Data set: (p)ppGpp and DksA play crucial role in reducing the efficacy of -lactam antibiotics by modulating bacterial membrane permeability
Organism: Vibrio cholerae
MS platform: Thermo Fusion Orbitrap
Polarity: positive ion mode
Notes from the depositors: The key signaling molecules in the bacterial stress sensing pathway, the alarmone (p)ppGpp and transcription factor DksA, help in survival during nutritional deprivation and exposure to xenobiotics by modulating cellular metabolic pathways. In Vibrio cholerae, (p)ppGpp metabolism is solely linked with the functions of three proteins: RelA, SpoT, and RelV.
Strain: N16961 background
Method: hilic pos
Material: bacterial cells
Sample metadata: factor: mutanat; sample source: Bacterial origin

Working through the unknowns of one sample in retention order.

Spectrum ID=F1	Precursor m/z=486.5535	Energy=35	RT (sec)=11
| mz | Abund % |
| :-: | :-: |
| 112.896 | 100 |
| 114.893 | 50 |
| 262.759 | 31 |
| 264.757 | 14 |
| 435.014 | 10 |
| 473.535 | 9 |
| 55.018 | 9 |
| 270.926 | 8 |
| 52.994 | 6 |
Reads as inorganic or metal-containing ion.

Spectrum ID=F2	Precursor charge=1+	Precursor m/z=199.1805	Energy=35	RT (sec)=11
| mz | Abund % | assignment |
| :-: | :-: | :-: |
| 74.097 | 100 | C4H12N+ |
| 199.181 | 23 | C11H23N2O+ (precursor) |
| 100.076 | 16 | C5H10NO+ loss of C6H13N |
| 116.986 | 13 |  |
| 160.963 | 12 |  |
| 181.865 | 12 |  |
| 83.037 | 11 |  |
| 50.966 | 10 |  |
| 175.003 | 9 |  |
Ion formula probably C11H23N2O+.
Chance of each structure for C11H22N2O [M+H]+: 42% 3-cyclohexyl-1,1-diethylurea, CCN(CC)C(=O)NC1CCCCC1; 58% not listed

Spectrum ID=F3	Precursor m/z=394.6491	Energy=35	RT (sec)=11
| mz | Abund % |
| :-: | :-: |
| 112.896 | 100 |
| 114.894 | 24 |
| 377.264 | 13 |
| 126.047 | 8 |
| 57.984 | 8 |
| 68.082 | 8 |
Reads as inorganic or metal-containing ion. A better scan would help confirm this.

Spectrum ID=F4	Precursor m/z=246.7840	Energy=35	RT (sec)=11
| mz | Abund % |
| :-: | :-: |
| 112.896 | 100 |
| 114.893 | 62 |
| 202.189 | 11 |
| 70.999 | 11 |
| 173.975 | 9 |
Reads as inorganic or metal-containing ion.

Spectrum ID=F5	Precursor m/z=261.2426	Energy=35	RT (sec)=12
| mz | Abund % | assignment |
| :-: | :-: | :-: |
| 112.896 | 100 |  |
| 59.050 | 82 | C3H7O+ |
| 57.070 | 30 | C4H9+ |
| 103.076 | 26 | C5H11O2+ |
| 71.086 | 20 | C5H11+ |
| 85.102 | 19 | C6H13+ |
| 86.923 | 5 |  |
| 183.160 | 4 |  |
| 61.944 | 4 |  |
| 229.829 | 4 |  |
| 87.941 | 4 |  |
Ion C15H33O3+, likely [M+H]+ of C15H32O3; structure open. Likely class: Organooxygen compounds.
Chance of each structure for C15H32O3 [M+H]+: 45% 1-[2-(2-methoxyethoxy)ethoxy]decane, CCCCCCCCCCOCCOCCOC; 55% not listed

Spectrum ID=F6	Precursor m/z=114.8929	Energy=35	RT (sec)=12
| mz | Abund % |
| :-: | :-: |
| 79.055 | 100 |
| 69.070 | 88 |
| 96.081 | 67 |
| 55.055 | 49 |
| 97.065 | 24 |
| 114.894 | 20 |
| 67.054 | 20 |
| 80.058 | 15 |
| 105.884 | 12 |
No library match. Formula: undetermined.

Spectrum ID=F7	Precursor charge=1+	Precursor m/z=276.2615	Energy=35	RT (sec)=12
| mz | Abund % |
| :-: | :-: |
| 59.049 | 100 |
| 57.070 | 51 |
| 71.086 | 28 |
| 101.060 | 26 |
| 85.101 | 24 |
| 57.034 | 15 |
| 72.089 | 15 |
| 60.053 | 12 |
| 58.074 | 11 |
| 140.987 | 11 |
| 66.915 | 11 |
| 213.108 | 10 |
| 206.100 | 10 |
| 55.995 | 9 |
Ion C16H35O3+, likely [M+H]+ of C16H34O3; structure open. What was isolated is the M+1 isotope of that ion.

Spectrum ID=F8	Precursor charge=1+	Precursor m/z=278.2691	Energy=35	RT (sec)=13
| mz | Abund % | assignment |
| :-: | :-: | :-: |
| 59.050 | 100 | C3H7O+ |
| 103.076 | 70 | C5H11O2+ |
| 57.070 | 35 | C4H9+ |
| 71.086 | 28 | C5H11+ |
| 85.102 | 20 | C6H13+ |
| 121.086 | 13 | C5H13O3+ |
| 219.058 | 11 |  |
| 149.024 | 5 |  |
| 201.047 | 4 |  |
[M+NH4]+ of C15H32O3; a weak lead is 1-[2-(2-methoxyethoxy)ethoxy]decane, CCCCCCCCCCOCCOCCOC or something close to it. Likely class: Organooxygen compounds.
Chance of each structure for C15H32O3 [M+NH4]+: 52% 1-[2-(2-methoxyethoxy)ethoxy]decane, CCCCCCCCCCOCCOCCOC; 4% 2-(1-decoxypropan-2-yloxy)ethanol, CCCCCCCCCCOCC(C)OCCO; 44% not listed

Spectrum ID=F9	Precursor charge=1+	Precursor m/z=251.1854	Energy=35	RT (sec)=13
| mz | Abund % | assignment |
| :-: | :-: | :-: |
| 59.050 | 100 | C3H7O+ |
| 57.034 | 16 | C3H5O+ |
| 117.091 | 7 | C6H13O2+ |
| 144.993 | 6 |  |
| 238.978 | 6 |  |
| 58.037 | 6 |  |
| 103.111 | 4 |  |
| 100.099 | 4 |  |
| 56.037 | 4 |  |
[M+H]+ of C12H26O5; a weak lead is Tetrapropylene glycol, CC(O)COC(C)COC(C)COC(C)CO or something close to it. Likely class: Organooxygen compounds.
Chance of each structure for C12H26O5 [M+H]+: 32% Tetrapropylene glycol, CC(O)COC(C)COC(C)COC(C)CO; 7% CC(O)COCC(C)OC(C)COCC(C)O; 6% 1-[2-[2-(2-hydroxypropoxy)propoxy]propoxy]propan-2-ol, CC(O)COCC(C)OCC(C)OCC(C)O; 4% 3-[3-[3-(3-hydroxypropoxy)propoxy]propoxy]propan-1-ol, OCCCOCCCOCCCOCCCO; 51% not listed

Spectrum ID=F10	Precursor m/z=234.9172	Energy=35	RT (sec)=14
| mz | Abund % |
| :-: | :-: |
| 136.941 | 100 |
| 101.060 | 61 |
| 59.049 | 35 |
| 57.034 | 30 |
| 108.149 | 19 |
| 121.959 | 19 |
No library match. Formula: undetermined. Precursor loses H3PO4 to 136.941. The spectrum may be mixed.

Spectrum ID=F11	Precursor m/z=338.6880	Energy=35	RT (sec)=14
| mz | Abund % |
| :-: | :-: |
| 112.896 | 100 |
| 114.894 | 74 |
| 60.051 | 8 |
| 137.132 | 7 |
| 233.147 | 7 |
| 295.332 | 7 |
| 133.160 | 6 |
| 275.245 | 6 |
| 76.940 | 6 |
Reads as inorganic or metal-containing ion. A better scan would help confirm this.

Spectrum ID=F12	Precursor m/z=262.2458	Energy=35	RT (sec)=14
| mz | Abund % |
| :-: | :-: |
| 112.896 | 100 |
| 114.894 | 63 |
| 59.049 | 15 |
Ion formula C15H33O3+; adduct and structure open. What was isolated is the M+1 isotope of that ion. The spectrum may be mixed.

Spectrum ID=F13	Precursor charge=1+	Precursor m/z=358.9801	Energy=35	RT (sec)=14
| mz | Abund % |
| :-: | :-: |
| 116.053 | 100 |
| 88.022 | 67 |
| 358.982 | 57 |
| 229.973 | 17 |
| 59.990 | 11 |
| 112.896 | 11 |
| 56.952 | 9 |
Probably not a sample metabolite as such: aluminium adduct ion, AlC15H8O7S+.

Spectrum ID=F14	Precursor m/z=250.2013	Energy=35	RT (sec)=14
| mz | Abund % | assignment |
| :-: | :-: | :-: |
| 57.034 | 100 | C3H5O+ |
| 59.050 | 30 | C3H7O+ |
| 157.123 | 13 | C9H17O2+ loss of C3H11NO2 |
| 115.076 | 8 | C6H11O2+ |
| 81.070 | 6 | C6H9+ |
| 196.086 | 5 |  |
| 95.093 | 5 |  |
| 98.036 | 5 |  |
| 143.100 | 4 |  |
| 126.889 | 4 |  |
Ion formula probably C12H28NO4+.
Chance of each structure for C12H24O4 [M+NH4]+: 31% C=CCOCC(C)OCC(C)OCC(C)O; 5% 2-[2-(2-prop-2-enoxypropoxy)propoxy]propan-1-ol, C=CCOC(C)COC(C)COC(C)CO; 64% not listed

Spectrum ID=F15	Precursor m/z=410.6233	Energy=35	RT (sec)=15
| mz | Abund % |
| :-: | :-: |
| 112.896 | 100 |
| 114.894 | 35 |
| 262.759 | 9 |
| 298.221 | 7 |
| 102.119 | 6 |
Reads as inorganic or metal-containing ion. A better scan would help confirm this.

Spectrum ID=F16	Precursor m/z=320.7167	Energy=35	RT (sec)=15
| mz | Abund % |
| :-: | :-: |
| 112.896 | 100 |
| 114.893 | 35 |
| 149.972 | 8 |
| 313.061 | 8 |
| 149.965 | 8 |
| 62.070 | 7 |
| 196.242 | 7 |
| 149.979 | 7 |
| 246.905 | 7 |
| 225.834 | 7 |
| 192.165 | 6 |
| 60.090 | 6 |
Reads as inorganic or metal-containing ion.
